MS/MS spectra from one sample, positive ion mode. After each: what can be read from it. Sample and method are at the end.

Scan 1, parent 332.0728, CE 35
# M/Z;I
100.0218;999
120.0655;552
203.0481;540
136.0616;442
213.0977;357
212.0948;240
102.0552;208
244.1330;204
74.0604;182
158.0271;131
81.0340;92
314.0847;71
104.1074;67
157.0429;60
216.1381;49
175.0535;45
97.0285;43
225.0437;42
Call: Ion formula C10H15N5O6P+; adduct and structure open. A better scan would help confirm this. (p = 0.96) The spectrum may be mixed. RT = 412 s.
Peaks: m/z 225.0437 C9H10N2O3P+; m/z 213.0977 C8H13N4O3+; m/z 120.0655 C4H10NO3+; m/z 102.0552 C4H8NO2+; m/z 97.0285 C5H5O2+; m/z 81.0340 C5H5O+; m/z 74.0604 C3H8NO+

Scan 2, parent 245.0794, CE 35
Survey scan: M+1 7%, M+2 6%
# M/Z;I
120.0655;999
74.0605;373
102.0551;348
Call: Fragments with one fitting formula: 120.0655 C4H10NO3+, 102.0551 C4H8NO2+, 74.0605 C3H8NO+. Formula candidates: C6H17N2O6S+ 0.13. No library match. RT = 424 s

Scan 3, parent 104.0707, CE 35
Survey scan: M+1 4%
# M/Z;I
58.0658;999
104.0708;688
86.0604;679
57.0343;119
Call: Likely 3-aminoisobutanoic acid, CC(CN)C(=O)O (C4H9NO2, [M+H]+). (p = 0.70). RT = 408 s.
Peaks: m/z 104.0708 C4H10NO2+ (precursor); m/z 86.0604 C4H8NO+ (loss of H2O); m/z 58.0658 C3H8N+ (loss of CH2O2); m/z 57.0343 C3H5O+ (loss of CH5NO)
Structure candidates for C4H9NO2 [M+H]+, most likely first: 3-aminoisobutanoic acid, CC(CN)C(=O)O 0.70; not listed 0.30

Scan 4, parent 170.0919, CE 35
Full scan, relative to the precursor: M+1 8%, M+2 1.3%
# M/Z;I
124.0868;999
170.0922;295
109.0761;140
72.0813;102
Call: Likely 1-Methyl-L-histidine, Cn1cnc(CC(N)C(=O)O)c1 (C7H11N3O2, [M+H]+). (p = 0.79). RT = 418 s.
Peaks: m/z 170.0922 C7H12N3O2+ (precursor); m/z 124.0868 C6H10N3+ (loss of CH2O2); m/z 109.0761 C6H9N2+ (loss of CH3NO2); m/z 72.0813 C4H10N+ (loss of C3H2N2O2)
Structure candidates for C7H11N3O2 [M+H]+, most likely first: 1-Methyl-L-histidine, Cn1cnc(CC(N)C(=O)O)c1 0.79; 3-methylhistidine, Cn1cncc1CC(N)C(=O)O 0.04; not listed 0.17

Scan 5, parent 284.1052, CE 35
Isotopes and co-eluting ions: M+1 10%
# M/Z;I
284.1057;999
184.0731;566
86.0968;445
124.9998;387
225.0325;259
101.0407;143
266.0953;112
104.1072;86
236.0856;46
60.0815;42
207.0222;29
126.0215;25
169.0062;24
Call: Losses from the precursor: H2O to 266.0953, C3H9N to 225.0325. Fragments with one fitting formula: 104.1072 C5H14NO+, 86.0968 C5H12N+, 60.0815 C3H10N+. Commonly read as 104.1072 (choline), though other structures fit. No formula scored well. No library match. RT = 430 s

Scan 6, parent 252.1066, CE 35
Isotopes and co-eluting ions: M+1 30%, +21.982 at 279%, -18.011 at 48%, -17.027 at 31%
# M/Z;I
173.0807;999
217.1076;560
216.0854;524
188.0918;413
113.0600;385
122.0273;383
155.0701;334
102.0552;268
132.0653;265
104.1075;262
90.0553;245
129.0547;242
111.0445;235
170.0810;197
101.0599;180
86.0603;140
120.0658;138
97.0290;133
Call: Losses from the precursor: 2 H2O to 216.0854, CH2O2 + H2O to 188.0918, C5H8O4 to 120.0658, C6H10O5 to 90.0553. Fragments with one fitting formula: 132.0653 C5H10NO3+, 120.0658 C4H10NO3+, 104.1075 C5H14NO+, 102.0552 C4H8NO2+, 97.0290 C5H5O2+, 90.0553 C3H8NO2+, 86.0603 C4H8NO+. Commonly read as 104.1075 (choline), though other structures fit. No formula scored well. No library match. RT = 412 s

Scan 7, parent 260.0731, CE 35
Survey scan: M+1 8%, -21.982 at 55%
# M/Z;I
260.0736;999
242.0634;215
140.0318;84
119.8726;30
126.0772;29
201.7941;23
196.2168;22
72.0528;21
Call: C8H15NNaO7+; most likely C8H15NO7 as [M+Na]+. No structure assigned. A better scan would help confirm this. (p = 0.92). RT = 383 s.
Peaks: m/z 260.0736 C8H15NNaO7+ (precursor); m/z 242.0634 C8H13NNaO6+ (loss of H2O); m/z 140.0318 C4H7NNaO3+
Structure candidates for C8H15NO7 [M+Na]+, most likely first: N-glycolyl-mannosamine, O=CC(NC(=O)CO)C(O)C(O)C(O)CO 0.06; O=C(CO)NC1C(O)OC(CO)C(O)C1O 0.05; O=CC(NCC(=O)O)C(O)C(O)C(O)CO 0.04; N-acetyl-glucosaminic acid, CC(=O)NC(C(=O)O)C(O)C(O)C(O)CO 0.04; not listed 0.81

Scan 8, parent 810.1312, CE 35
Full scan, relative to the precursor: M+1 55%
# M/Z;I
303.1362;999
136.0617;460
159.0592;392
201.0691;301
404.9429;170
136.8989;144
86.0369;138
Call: Likely Acetyl-CoA, CC(=O)SCCNC(=O)CCNC(=O)C(O)C(C)(C)COP(=O)(O)OP(=O)(O)OCC1OC(n2cnc3c(N)ncnc32)C(O)C1OP(=O)(O)O (C23H38N7O17P3S, [M+H]+). Class: Fatty Acyls. (p = 0.80). RT = 403 s.
Peaks: m/z 159.0592 C6H11N2OS+; m/z 136.0617 C5H6N5+ protonated adenine
Structure candidates for C23H38N7O17P3S [M+H]+, most likely first: Acetyl-CoA, CC(=O)SCCNC(=O)CCNC(=O)C(O)C(C)(C)COP(=O)(O)OP(=O)(O)OCC1OC(n2cnc3c(N)ncnc32)C(O)C1OP(=O)(O)O 0.80; not listed 0.20

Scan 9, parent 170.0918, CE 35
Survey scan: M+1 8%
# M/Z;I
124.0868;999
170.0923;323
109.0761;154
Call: Likely 1-Methyl-L-histidine, Cn1cnc(CC(N)C(=O)O)c1 (C7H11N3O2, [M+H]+). (p = 0.79). RT = 386 s.
Peaks: m/z 170.0923 C7H12N3O2+ (precursor); m/z 124.0868 C6H10N3+ (loss of CH2O2); m/z 109.0761 C6H9N2+ (loss of CH3NO2)
Structure candidates for C7H11N3O2 [M+H]+, most likely first: 1-Methyl-L-histidine, Cn1cnc(CC(N)C(=O)O)c1 0.79; 3-methylhistidine, Cn1cncc1CC(N)C(=O)O 0.04; not listed 0.17

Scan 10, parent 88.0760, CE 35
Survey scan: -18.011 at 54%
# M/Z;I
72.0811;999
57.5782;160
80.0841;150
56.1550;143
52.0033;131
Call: Ion formula C4H10NO+; adduct and structure open. A better scan would help confirm this. RT = 402 s

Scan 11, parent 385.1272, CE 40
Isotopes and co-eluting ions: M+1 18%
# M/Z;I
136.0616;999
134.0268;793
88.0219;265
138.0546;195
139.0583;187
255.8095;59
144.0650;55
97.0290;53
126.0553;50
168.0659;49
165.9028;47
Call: Likely S-adenosylhomocysteine, Nc1ncnc2c1ncn2C1OC(CSCCC(N)C(=O)O)C(O)C1O (C14H20N6O5S, [M+H]+). Class: 5'-deoxyribonucleosides. (p = 0.89). RT = 396 s.
Peaks: m/z 168.0659 C8H10NO3+; m/z 144.0650 C6H10NO3+; m/z 139.0583 C8H11S+; m/z 138.0546 C7H8NO2+; m/z 134.0268 C4H8NO2S+ from *SCCC(N)C(=O)O; m/z 126.0553 C6H8NO2+; m/z 97.0290 C5H5O2+; m/z 88.0219 C3H6NS+
Structure candidates for C14H20N6O5S [M+H]+, most likely first: S-adenosylhomocysteine, Nc1ncnc2c1ncn2C1OC(CSCCC(N)C(=O)O)C(O)C1O 0.89; not listed 0.11

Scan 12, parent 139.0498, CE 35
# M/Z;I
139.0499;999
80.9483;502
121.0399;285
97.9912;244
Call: C6H7N2O2+; most likely C6H6N2O2 as [M+H]+. No structure assigned. The spectrum may be mixed. RT = 405 s

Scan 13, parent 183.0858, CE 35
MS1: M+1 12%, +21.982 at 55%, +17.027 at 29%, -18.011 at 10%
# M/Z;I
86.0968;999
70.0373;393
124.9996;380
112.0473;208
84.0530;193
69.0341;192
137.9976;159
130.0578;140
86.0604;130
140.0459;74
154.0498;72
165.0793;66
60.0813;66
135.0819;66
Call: Fragments with one fitting formula: 86.0604 C4H8NO+, 69.0341 C4H5O+, 60.0813 C3H10N+. No formula scored well. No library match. RT = 415 s

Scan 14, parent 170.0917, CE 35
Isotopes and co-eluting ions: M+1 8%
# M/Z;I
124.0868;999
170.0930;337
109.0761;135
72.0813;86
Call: Likely 1-Methyl-L-histidine, Cn1cnc(CC(N)C(=O)O)c1 (C7H11N3O2, [M+H]+). (p = 0.79). RT = 442 s.
Peaks: m/z 170.0930 C7H12N3O2+ (precursor); m/z 124.0868 C6H10N3+ (loss of CH2O2); m/z 109.0761 C6H9N2+ (loss of CH3NO2); m/z 72.0813 C4H10N+ (loss of C3H2N2O2)
Structure candidates for C7H11N3O2 [M+H]+, most likely first: 1-Methyl-L-histidine, Cn1cnc(CC(N)C(=O)O)c1 0.79; 3-methylhistidine, Cn1cncc1CC(N)C(=O)O 0.04; not listed 0.17

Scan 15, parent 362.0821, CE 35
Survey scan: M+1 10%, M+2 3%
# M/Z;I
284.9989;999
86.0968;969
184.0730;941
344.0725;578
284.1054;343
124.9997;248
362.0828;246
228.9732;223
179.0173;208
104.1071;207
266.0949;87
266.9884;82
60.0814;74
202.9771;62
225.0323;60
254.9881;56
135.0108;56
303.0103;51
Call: Losses from the precursor: H2O to 344.0725. Fragments with one fitting formula: 104.1071 C5H14NO+, 86.0968 C5H12N+, 60.0814 C3H10N+. Commonly read as 104.1071 (choline), though other structures fit. No formula scored well. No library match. RT = 427 s

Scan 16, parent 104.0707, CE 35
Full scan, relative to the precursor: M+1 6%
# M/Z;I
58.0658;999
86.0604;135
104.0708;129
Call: Likely 3-aminoisobutanoic acid, CC(CN)C(=O)O (C4H9NO2, [M+H]+). (p = 0.70). RT = 386 s.
Peaks: m/z 104.0708 C4H10NO2+ (precursor); m/z 86.0604 C4H8NO+ (loss of H2O); m/z 58.0658 C3H8N+ (loss of CH2O2)
Structure candidates for C4H9NO2 [M+H]+, most likely first: 3-aminoisobutanoic acid, CC(CN)C(=O)O 0.70; not listed 0.30

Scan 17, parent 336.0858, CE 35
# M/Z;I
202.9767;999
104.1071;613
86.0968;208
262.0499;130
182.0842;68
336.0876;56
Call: Fragments with one fitting formula: 104.1071 C5H14NO+, 86.0968 C5H12N+. Commonly read as 104.1071 (choline), though other structures fit. Formula candidates: C14H19NNaO5S+ 0.13; C11H18N3O7S+ 0.10. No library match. RT = 433 s

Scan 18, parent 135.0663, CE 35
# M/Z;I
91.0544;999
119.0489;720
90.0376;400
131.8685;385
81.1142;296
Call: Best ion formula, uncertain: C6H7N4+. Some main peaks are unassigned, so the spectrum may be mixed. RT = 408 s

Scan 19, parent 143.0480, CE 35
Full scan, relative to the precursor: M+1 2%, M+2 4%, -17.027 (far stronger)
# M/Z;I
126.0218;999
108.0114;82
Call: Likely Taurine, NCCS(=O)(=O)O (C2H7NO3S, [M+NH4]+). (p = 0.78). RT = 427 s.
Peaks: m/z 126.0218 C2H8NO3S+ (loss of NH3); m/z 108.0114 C2H6NO2S+ (loss of H2O + NH3)
Structure candidates for C2H7NO3S [M+NH4]+, most likely first: Taurine, NCCS(=O)(=O)O 0.78; not listed 0.22

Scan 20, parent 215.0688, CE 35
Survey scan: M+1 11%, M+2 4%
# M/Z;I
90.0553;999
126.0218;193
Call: Fragments with one fitting formula: 90.0553 C3H8NO2+. Formula candidates: C5H15N2O5S+ 0.16. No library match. RT = 430 s

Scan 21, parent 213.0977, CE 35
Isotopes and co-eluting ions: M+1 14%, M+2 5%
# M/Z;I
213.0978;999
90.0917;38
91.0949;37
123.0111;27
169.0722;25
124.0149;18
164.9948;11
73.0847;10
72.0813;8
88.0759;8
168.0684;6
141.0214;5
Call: Ion formula C7H18NO4S+; adduct and structure open. The selected precursor is its M+1 isotope peak. RT = 380 s

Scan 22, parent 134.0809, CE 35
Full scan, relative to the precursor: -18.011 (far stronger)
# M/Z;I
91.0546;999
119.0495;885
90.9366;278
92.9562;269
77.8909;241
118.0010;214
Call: Best ion formula, uncertain: C5H12NO3+. Some main peaks are unassigned, so the spectrum may be mixed. RT = 387 s

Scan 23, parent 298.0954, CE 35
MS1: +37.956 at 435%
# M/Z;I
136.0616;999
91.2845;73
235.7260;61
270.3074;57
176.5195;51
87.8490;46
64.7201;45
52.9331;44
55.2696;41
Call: C11H16N5O3S+; most likely C11H15N5O3S as [M+H]+. No structure assigned. (p = 0.74). RT = 399 s.
Peaks: m/z 136.0616 C5H6N5+
Structure candidates for C11H15N5O3S [M+H]+, most likely first: 5'-methylthioadenosine, CSCC1OC(n2cnc3c(N)ncnc32)C(O)C1O 0.32; CSC1C(O)C(CO)OC1n1cnc2c(N)ncnc21 0.06; CC1(n2cnc3c(N)ncnc32)OC(CO)C(O)C1S 0.06; not listed 0.56

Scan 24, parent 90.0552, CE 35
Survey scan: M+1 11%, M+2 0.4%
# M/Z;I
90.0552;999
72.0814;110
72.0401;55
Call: Ion formula C3H8NO2+; adduct and structure open. A better scan would help confirm this. RT = 427 s

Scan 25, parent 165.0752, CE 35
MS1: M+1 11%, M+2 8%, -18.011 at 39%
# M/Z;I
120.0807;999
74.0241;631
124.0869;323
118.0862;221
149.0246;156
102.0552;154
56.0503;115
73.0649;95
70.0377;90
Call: Fragments with one fitting formula: 102.0552 C4H8NO2+, 56.0503 C3H6N+. No formula scored well. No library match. RT = 405 s

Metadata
Species: Mus musculus
Instrument: Thermo Q Exactive Orbitrap
Health: normal pregnancy (euglycemic)
Genotype: wild type dam
Material: fetal brain
Time: embryonic day 10
Treatment: 13C-glucose infusion of dam for 3 hours
Data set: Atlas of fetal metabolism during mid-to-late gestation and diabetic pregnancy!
